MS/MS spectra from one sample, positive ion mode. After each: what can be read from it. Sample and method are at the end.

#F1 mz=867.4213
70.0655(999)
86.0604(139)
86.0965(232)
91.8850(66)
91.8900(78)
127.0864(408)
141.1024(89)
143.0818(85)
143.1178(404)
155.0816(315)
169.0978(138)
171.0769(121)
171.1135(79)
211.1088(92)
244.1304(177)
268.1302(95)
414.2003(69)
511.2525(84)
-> By mass alone: 171.0769 C7H11N2O3+, 155.0816 C7H11N2O2+, 143.1178 C7H15N2O+, 143.0818 C6H11N2O2+, 141.1024 C7H13N2O+, 127.0864 C6H11N2O+, 86.0965 C5H12N+, 86.0604 C4H8NO+, 70.0655 C4H8N+. Possible markers: 86.0965 (leucine or isoleucine immonium), 70.0655 (proline immonium). Formula: undetermined. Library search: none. It comes off at 202 s.

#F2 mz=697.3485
70.0654(918) = C4H8N+
72.0815(80) = C4H10N+
86.0602(490) = C4H8NO+
86.0968(87) = C5H12N+
91.8876(134)
114.0666(74) = C4H8N3O+
116.0706(631) = C5H10NO2+
127.0870(134) = C6H11N2O+
143.0813(279) = C6H11N2O2+
155.0820(78) = C7H11N2O2+
171.0764(835) = C7H11N2O3+
173.0917(357) = C7H13N2O3+
188.1035(312) = C7H14N3O3+
189.0881(143) = C8H9N6+
284.1610(129)
286.1398(999) = C12H20N3O5+
384.2252(85) = C17H30N5O5+
651.2431(85)
-> C30H49N8O11+; most likely C30H48N8O11 as [M+H]+. No structure assigned. (p = 0.88). It comes off at 208 s.
Structure candidates for C30H48N8O11 [M+H]+, most likely first: CC(C)CC(NC(=O)CNC(=O)C1CC(O)CN1C(=O)C(C)NC(=O)CN)C(=O)N1CC(O)CC1C(=O)NCC(=O)N1CCCC1C(=O)O (0.10); other (0.90)

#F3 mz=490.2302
68.0499(19)
70.0655(205) = C4H8N+
71.0688(14)
72.0810(28)
86.0601(323) = C4H8NO+
86.0965(63) = C5H12N+
91.8862(17)
116.0706(529) = C5H10NO2+
120.0809(121) = C8H10N+
127.0866(27)
143.0815(192) = C6H11N2O2+
143.1185(19)
171.0764(351) = C7H11N2O3+
173.0922(366) = C7H13N2O3+
177.1023(125) = C10H13N2O+
189.0872(18)
286.1398(999) = C12H20N3O5+
421.1242(15)
-> Tentatively Gly-Phe-Hyp-Gly-Pro, NCC(=O)NC(Cc1ccccc1)C(=O)N1CC(O)CC1C(=O)NCC(=O)N1CCCC1C(=O)O or a related isomer (C23H31N5O7, [M+H]+). Likely class: Carboxylic acids and derivatives. (p = 0.64). It comes off at 210 s.
Structure candidates for C23H31N5O7 [M+H]+, most likely first: Gly-Phe-Hyp-Gly-Pro, NCC(=O)NC(Cc1ccccc1)C(=O)N1CC(O)CC1C(=O)NCC(=O)N1CCCC1C(=O)O (0.64); other (0.36)

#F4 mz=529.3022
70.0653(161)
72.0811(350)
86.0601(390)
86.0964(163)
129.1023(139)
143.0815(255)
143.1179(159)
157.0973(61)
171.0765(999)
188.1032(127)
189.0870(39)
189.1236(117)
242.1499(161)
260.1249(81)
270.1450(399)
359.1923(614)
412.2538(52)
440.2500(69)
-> By mass alone: 171.0765 C7H11N2O3+, 157.0973 C7H13N2O2+, 143.1179 C7H15N2O+, 143.0815 C6H11N2O2+, 129.1023 C6H13N2O+, 86.0964 C5H12N+, 86.0601 C4H8NO+, 72.0811 C4H10N+, 70.0653 C4H8N+. Possible markers: 86.0964 (leucine or isoleucine immonium), 70.0653 (proline immonium). Formula candidates: C28H41N4O6+, score 0.32. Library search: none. It comes off at 210 s.

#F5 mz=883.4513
70.0655(294) = C4H8N+
86.0601(246) = C4H8NO+
86.0965(284) = C5H12N+
102.0551(92) = C4H8NO2+
127.0865(137) = C6H11N2O+
143.0815(163) = C6H11N2O2+
143.1180(94) = C7H15N2O+
155.0815(131) = C7H11N2O2+
171.0764(714) = C7H11N2O3+
171.1128(116) = C8H15N2O2+
187.1078(437) = C8H15N2O3+
188.1029(236) = C7H14N3O3+
214.1185(96) = C9H16N3O3+
225.0870(108) = C10H13N2O4+
242.1136(999) = C10H16N3O4+
244.1295(130) = C10H18N3O4+
313.1872(250) = C14H25N4O4+
341.1820(159) = C15H25N4O5+
-> Ion formula probably C38H63N10O14+. (p = 0.52). It comes off at 212 s.

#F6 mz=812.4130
70.0655(223) = C4H8N+
72.0814(68) = C4H10N+
86.0601(215) = C4H8NO+
86.0965(335) = C5H12N+
102.0554(70) = C4H8NO2+
116.0706(177) = C5H10NO2+
143.0815(132) = C6H11N2O2+
143.1185(111) = C7H15N2O+
171.0764(741) = C7H11N2O3+
171.1137(93) = C8H15N2O2+
173.0918(195) = C7H13N2O3+
188.1030(227) = C7H14N3O3+
214.1182(117) = C9H16N3O3+
242.1135(999) = C10H16N3O4+
259.1410(93)
271.1407(71)
313.1875(279)
341.1821(192) = C15H25N4O5+
-> Ion formula probably C35H58N9O13+. (p = 0.56). It comes off at 212 s.

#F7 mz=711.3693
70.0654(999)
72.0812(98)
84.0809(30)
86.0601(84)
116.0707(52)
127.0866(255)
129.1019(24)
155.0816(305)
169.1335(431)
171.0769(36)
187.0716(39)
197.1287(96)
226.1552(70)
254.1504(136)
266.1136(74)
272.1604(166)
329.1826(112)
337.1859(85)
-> By mass alone: 169.1335 C9H17N2O+, 155.0816 C7H11N2O2+, 127.0866 C6H11N2O+, 116.0707 C5H10NO2+, 86.0601 C4H8NO+, 72.0812 C4H10N+, 70.0654 C4H8N+. Possible markers: 70.0654 (proline immonium). Formula: undetermined. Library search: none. It comes off at 213 s.

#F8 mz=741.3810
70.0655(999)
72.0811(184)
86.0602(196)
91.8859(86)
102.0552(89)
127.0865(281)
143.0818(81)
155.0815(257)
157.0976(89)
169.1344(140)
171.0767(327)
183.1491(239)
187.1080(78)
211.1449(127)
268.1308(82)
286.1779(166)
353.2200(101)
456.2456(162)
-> By mass alone: 171.0767 C7H11N2O3+, 157.0976 C7H13N2O2+, 155.0815 C7H11N2O2+, 143.0818 C6H11N2O2+, 127.0865 C6H11N2O+, 102.0552 C4H8NO2+, 86.0602 C4H8NO+, 72.0811 C4H10N+, 70.0655 C4H8N+. Possible markers: 70.0655 (proline immonium). Formula candidates: C36H57N2O14+, score 0.23. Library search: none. It comes off at 214 s.

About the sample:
Mass spectrometer: Q Exactive
Sample: material: spent coffee grounds; extract: methanol-water 4:1; run type: medium control; method: C18 positive mode Q Exactive; time: 8 days
Study: Paenibacillus in spent coffee grounds
Tags: Paenibacillus, Coffee, Food
MassIVE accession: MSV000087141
